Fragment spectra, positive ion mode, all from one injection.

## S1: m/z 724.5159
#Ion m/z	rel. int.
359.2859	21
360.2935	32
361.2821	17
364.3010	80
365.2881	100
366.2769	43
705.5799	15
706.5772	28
Ion formula probably C41H73NO7P+. What was isolated is the M+2 isotope of that ion. Retention time: 3203 s.

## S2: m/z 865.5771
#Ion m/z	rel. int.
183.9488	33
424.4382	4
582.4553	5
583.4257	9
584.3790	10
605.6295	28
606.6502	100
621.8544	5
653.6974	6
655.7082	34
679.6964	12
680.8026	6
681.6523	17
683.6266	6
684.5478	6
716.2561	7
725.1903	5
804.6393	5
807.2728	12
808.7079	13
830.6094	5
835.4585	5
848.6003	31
Ion formula probably C45H86O13P+. Another ion of the same compound would help confirm this. Some main peaks are unassigned, so the spectrum may be mixed. Retention time: 3176 s.

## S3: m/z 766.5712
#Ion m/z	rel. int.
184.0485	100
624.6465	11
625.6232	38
Ion formula probably C44H81NO7P+. A better scan would help confirm this. Retention time: 3170 s.

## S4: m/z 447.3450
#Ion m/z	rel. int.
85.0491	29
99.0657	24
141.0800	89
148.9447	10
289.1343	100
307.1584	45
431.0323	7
Ion formula probably C28H47O4+. A better scan would help confirm this. Some main peaks are unassigned, so the spectrum may be mixed. Retention time: 3186 s.

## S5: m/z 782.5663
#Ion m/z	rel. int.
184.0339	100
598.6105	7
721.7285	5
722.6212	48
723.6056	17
Ion formula probably C44H81NO8P+. A better scan would help confirm this. Retention time: 3202 s.

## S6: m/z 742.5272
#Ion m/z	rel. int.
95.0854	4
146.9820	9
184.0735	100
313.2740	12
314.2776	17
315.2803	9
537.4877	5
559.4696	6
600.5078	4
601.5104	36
Ion formula probably C41H75NO8P+. What was isolated is the M+2 isotope of that ion. Retention time: 3220 s.

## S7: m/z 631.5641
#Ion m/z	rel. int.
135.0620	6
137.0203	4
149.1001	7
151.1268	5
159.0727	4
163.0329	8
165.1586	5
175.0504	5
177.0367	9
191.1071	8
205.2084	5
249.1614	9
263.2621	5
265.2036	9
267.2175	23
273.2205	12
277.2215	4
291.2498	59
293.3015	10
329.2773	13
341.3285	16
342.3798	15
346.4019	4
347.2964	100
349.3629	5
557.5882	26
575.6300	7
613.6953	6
Ion formula probably C41H75O4+. Retention time: 3203 s.

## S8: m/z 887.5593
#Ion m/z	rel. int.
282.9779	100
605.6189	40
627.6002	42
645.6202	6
A weak lead: PI 36:1, C45H85O13P, [M+Na]+. A better scan would help confirm this. Retention time: 3183 s.
Assigned peaks: m/z 645.6202 C43H81O3+

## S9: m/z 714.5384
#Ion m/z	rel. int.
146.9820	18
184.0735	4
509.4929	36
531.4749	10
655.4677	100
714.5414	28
Probably PC O-30:0, C38H78NO7P, as [M+Na]+. Retention time: 3245 s.
Assigned peaks: m/z 146.9820 C2H5NaO4P+; m/z 509.4929 C33H65O3+; m/z 531.4749 C33H64NaO3+; m/z 655.4677 C35H69NaO7P+ (loss of C3H9N); m/z 714.5414 C38H78NNaO7P+ (precursor)

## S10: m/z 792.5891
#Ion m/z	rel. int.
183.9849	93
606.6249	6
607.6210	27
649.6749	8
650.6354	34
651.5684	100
Ion formula probably C46H83NO7P+. Some main peaks are unassigned, so the spectrum may be mixed. Retention time: 3197 s.

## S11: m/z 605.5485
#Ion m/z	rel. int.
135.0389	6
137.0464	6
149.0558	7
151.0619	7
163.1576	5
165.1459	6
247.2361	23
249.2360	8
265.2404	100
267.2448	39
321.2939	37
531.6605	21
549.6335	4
Ion formula C39H73O4+; adduct and structure open. A better scan would help confirm this. Retention time: 3213 s.

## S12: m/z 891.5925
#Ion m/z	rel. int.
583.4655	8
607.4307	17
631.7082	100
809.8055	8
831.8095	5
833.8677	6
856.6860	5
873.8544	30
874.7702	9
Ion formula probably C47H88O13P+. Another ion of the same compound would help confirm this. Some main peaks are unassigned, so the spectrum may be mixed. Retention time: 3216 s.

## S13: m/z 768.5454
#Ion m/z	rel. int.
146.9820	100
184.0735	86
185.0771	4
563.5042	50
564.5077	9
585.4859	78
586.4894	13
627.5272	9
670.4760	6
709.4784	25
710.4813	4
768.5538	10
Ion formula probably C41H80NNaO8P+. Likely class: Glycerophospholipids. Retention time: 3230 s.
Assigned peaks: m/z 146.9820 C2H5NaO4P+; m/z 670.4760 C35H70NNaO7P+ (loss of C6H10O); m/z 709.4784 C38H71NaO8P+ (loss of C3H9N); m/z 768.5538 C41H80NNaO8P+ (precursor)

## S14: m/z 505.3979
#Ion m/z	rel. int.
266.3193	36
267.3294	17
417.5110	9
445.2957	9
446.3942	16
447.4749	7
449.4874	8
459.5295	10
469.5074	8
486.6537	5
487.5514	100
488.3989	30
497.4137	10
Ion formula probably C30H53N2O4+. A better scan would help confirm this. Retention time: 3228 s.

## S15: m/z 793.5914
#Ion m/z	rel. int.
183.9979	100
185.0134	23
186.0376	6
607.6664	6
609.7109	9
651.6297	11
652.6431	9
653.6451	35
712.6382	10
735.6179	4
Ion formula probably C46H83NO7P+. What was isolated is the M+1 isotope of that ion. Retention time: 3204 s.

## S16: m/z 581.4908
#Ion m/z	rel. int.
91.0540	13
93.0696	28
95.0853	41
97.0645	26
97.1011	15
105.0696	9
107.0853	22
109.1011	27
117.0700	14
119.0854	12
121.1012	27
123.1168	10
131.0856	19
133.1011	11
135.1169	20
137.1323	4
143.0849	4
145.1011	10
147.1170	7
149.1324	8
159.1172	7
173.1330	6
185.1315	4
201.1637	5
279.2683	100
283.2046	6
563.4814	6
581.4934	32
Ion formula probably C39H65O3+. Retention time: 3205 s.
Assigned peaks: m/z 91.0540 C7H7+; m/z 93.0696 C7H9+; m/z 95.0853 C7H11+; m/z 97.0645 C6H9O+; m/z 97.1011 C7H13+; m/z 105.0696 C8H9+; m/z 107.0853 C8H11+; m/z 109.1011 C8H13+; m/z 117.0700 C9H9+; m/z 119.0854 C9H11+; m/z 121.1012 C9H13+; m/z 123.1168 C9H15+; m/z 131.0856 C10H11+; m/z 133.1011 C10H13+; m/z 135.1169 C10H15+; m/z 137.1323 C10H17+; m/z 143.0849 C11H11+; m/z 145.1011 C11H13+; m/z 147.1170 C11H15+; m/z 149.1324 C11H17+; m/z 159.1172 C12H15+; m/z 173.1330 C13H17+; m/z 201.1637 C15H21+; m/z 279.2683 C19H35O+; m/z 563.4814 C39H63O2+ (loss of H2O); m/z 581.4934 C39H65O3+ (precursor)

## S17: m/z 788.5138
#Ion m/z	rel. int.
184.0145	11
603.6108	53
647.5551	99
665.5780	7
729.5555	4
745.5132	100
Ion formula probably C43H76NNaO8P+. A better scan would help confirm this. Retention time: 3251 s.
Assigned peaks: m/z 184.0145 C5H8NNaO3P+; m/z 647.5551 C41H76O3P+; m/z 745.5132 C42H75NaO7P+ (loss of HNCO)

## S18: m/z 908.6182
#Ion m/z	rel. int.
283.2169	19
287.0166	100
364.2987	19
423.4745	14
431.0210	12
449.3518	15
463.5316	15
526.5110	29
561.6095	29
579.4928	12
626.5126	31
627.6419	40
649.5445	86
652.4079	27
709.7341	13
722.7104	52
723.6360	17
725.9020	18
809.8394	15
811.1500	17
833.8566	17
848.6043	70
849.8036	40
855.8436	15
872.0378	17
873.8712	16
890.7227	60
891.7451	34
Ion formula probably C47H91NO13P+. A better scan would help confirm this. Retention time: 3205 s.

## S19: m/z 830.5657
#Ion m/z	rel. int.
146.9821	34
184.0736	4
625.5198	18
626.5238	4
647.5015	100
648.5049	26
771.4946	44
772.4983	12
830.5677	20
C46H82NNaO8P+; most likely C46H82NO8P as [M+Na]+. No structure assigned. Likely class: Glycerophospholipids. Retention time: 3193 s.
Assigned peaks: m/z 146.9821 C2H5NaO4P+; m/z 771.4946 C43H73NaO8P+ (loss of C3H9N); m/z 830.5677 C46H82NNaO8P+ (precursor)

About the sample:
Source: Homo sapiens
Mass spectrometer: LTQ Orbitrap Velos
Preparation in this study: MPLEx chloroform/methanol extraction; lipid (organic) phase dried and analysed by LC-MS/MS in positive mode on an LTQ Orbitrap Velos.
Treatment: MERS-CoV delta16 mutant infection
Time: 7 hours
Method: lipidomics, positive mode
Material: Calu-3 2B4 cells
Title: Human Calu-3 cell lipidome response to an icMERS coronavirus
